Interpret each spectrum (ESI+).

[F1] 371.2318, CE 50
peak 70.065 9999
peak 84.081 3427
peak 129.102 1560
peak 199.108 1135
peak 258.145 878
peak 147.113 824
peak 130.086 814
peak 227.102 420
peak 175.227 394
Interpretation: Ion formula probably C22H31N2O3+. This scan alone may not settle the call. Retention 13.3 min.
Peak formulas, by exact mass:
- m/z 199.108 C9H15N2O3+
- m/z 147.113 C6H15N2O2+
- m/z 130.086 C6H12NO2+
- m/z 129.102 C6H13N2O+
- m/z 84.081 C5H10N+
- m/z 70.065 C4H8N+

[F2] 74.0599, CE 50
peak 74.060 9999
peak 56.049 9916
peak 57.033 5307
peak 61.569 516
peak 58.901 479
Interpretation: Ion C3H8NO+, likely [M+H]+ of C3H7NO; structure open. Retention 13.3 min.
Candidates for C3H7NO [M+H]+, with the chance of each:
- 0.28 2-aminoprop-2-en-1-ol, C=C(N)CO
- 0.14 Propanamide, CCC(N)=O
- 0.09 Aminoacetone, CC(=O)CN
- 0.08 N-Methylacetamide, CNC(C)=O
- 0.03 1-(methylideneamino)ethanol, C=NC(C)O
- 0.38 something else
Peak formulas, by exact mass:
- m/z 74.060 C3H8NO+ precursor
- m/z 57.033 C3H5O+
- m/z 56.049 C3H6N+

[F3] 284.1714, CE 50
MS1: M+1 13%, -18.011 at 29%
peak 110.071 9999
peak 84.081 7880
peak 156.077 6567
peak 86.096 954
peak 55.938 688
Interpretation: Likely lysylhistidine, NCCCCC(N)C(=O)NC(Cc1cnc[nH]1)C(=O)O or a close isomer (C12H21N5O3, [M+H]+). Likely class: Carboxylic acids and derivatives. Retention 13.3 min.
Candidates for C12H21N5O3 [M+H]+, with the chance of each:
- 0.71 lysylhistidine, NCCCCC(N)C(=O)NC(Cc1cnc[nH]1)C(=O)O
- 0.29 something else
Peak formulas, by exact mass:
- m/z 156.077 C6H10N3O2+
- m/z 110.071 C5H8N3+
- m/z 86.096 C5H12N+
- m/z 84.081 C5H10N+

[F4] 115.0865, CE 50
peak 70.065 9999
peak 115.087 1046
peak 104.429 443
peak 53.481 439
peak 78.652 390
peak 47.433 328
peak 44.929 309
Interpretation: Ion C5H11N2O+, likely [M+H]+ of C5H10N2O; structure open. Likely class: Carboxylic acids and derivatives. This scan alone may not settle the call. Retention 13.3 min.
Candidates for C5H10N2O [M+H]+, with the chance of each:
- 0.29 prolinamide, NC(=O)C1CCCN1
- 0.71 something else
Peak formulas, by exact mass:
- m/z 115.087 C5H11N2O+ precursor
- m/z 70.065 C4H8N+

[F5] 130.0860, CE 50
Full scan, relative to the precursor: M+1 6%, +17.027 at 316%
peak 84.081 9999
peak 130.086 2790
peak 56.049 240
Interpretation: Tentatively Pipecolic acid, O=C(O)C1CCCCN1 (C6H11NO2, [M+H]+). Retention 13.3 min.
Candidates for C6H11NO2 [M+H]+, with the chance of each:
- 0.67 Pipecolic acid, O=C(O)C1CCCCN1
- 0.33 something else
Peak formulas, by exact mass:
- m/z 130.086 C6H12NO2+ precursor
- m/z 84.081 C5H10N+

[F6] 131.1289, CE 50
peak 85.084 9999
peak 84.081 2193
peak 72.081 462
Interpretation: [M+H]+ of C5H14N4, probably Agmatine, N=C(N)NCCCCN. Some main peaks are unassigned, so the spectrum may be mixed. The spectrum may be mixed. Retention 13.3 min.

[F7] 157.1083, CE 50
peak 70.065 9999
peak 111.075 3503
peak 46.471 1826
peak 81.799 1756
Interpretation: Ion formula probably C6H13N4O+. Retention 13.3 min.
Candidates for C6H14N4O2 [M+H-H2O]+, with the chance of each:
- 0.11 Arginine, NC(N)=NCCCC(N)C(=O)O
- 0.89 something else
Peak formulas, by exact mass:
- m/z 70.065 C4H8N+

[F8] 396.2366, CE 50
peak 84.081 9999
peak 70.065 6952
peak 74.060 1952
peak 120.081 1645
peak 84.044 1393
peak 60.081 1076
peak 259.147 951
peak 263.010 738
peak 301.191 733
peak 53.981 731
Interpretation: By mass alone: 120.081 C8H10N+, 84.081 C5H10N+, 84.044 C4H6NO+, 74.060 C3H8NO+, 70.065 C4H8N+, 60.081 C3H10N+. Tentative formulas, best first: C21H34NO6+ (75% of fragment height). Retention 13.3 min.

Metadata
Organism: Escherichia coli
Instrument: Thermo Orbitrap Exploris 240
This injection: strain: clinical isolate; time: 2 h; material: culture supernatant; dose: 4x MIC
Title: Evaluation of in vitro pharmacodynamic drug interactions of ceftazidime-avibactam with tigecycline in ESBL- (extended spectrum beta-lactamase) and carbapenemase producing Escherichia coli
